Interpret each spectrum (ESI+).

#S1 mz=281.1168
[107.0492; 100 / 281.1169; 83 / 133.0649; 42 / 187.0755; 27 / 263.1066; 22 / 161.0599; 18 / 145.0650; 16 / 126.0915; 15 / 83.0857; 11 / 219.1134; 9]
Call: Composition C18H17O3+; not identified further. A better scan would help confirm this. RT 168 s.
Peak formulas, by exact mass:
83.0857 = C6H11+
107.0492 = C7H7O+
133.0649 = C9H9O+
145.0650 = C10H9O+
161.0599 = C10H9O2+
187.0755 = C12H11O2+
263.1066 = C18H15O2+
281.1169 = precursor

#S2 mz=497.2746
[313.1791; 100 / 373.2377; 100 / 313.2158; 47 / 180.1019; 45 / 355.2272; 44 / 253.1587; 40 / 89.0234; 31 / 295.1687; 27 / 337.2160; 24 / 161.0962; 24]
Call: Ion formula probably C26H41O9+. Another ion of the same compound would help confirm this. RT 172 s.
Peak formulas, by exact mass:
89.0234 = C3H5O3+
161.0962 = C11H13O+
253.1587 = C18H21O+
313.2158 = C21H29O2+
337.2160 = C23H29O2+
355.2272 = C23H31O3+
373.2377 = C23H33O4+

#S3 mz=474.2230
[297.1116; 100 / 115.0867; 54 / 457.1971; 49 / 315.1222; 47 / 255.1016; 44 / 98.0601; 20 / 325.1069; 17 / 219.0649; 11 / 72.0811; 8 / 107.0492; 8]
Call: Ion formula probably C24H32N3O7+. RT 168 s.
Peak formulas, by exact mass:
72.0811 = C4H10N+
98.0601 = C5H8NO+
107.0492 = C7H7O+
115.0867 = C5H11N2O+
219.0649 = C12H11O4+
255.1016 = C16H15O3+
297.1116 = C18H17O4+
315.1222 = C18H19O5+
325.1069 = C19H17O5+
457.1971 = C24H29N2O7+

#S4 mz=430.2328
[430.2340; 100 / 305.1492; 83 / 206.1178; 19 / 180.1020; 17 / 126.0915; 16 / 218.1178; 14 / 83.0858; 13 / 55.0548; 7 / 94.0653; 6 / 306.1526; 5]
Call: By mass alone: 94.0653 C6H8N+, 83.0858 C6H11+, 55.0548 C4H7+. Tentative formulas, best first: C23H32N3O5+ (score 0.25, explains 96%). RT 171 s.

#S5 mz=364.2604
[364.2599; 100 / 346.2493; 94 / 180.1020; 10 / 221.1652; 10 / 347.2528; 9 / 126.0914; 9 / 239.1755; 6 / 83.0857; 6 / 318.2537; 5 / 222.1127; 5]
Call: Ion formula probably C20H34N3O3+. RT 164 s.
Peak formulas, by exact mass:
83.0857 = C6H11+
126.0914 = C7H12NO+
180.1020 = C10H14NO2+
221.1652 = C13H21N2O+
222.1127 = C12H16NO3+
239.1755 = C13H23N2O2+
318.2537 = C19H32N3O+
346.2493 = C20H32N3O2+
364.2599 = precursor

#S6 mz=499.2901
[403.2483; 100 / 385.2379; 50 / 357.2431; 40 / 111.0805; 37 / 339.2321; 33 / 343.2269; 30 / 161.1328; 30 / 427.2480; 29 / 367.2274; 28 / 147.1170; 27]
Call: Ion formula probably C26H43O9+. RT 176 s.
Peak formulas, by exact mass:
111.0805 = C7H11O+
147.1170 = C11H15+
161.1328 = C12H17+
339.2321 = C23H31O2+
357.2431 = C23H33O3+
367.2274 = C24H31O3+
385.2379 = C24H33O4+
403.2483 = C24H35O5+
427.2480 = C26H35O5+

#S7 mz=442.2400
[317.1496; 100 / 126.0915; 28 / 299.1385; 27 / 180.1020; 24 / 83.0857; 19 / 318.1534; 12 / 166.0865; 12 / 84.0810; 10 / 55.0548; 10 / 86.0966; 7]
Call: By mass alone: 86.0966 C5H12N+, 84.0810 C5H10N+, 83.0857 C6H11+, 55.0548 C4H7+. RT 165 s.

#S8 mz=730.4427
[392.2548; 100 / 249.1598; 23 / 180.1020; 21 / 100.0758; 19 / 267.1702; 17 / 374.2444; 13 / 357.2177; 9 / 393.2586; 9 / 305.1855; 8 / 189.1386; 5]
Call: Tentative formulas, best first: C41H65NO8P+ (score 0.15, explains 96%). RT 172 s.

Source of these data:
Species: Homo sapiens
Acquired on: Q Exactive
Preparation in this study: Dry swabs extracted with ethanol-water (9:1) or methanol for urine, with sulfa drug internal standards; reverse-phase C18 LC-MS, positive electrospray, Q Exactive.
Sample metadata: clinical group: healthy; extract: ethanol-water (9:1); method: C18 positive ESI, Q Exactive; material: feces
Dataset: Amerindians UrbanizationGradient
Tags: feces, urine, skin, urban
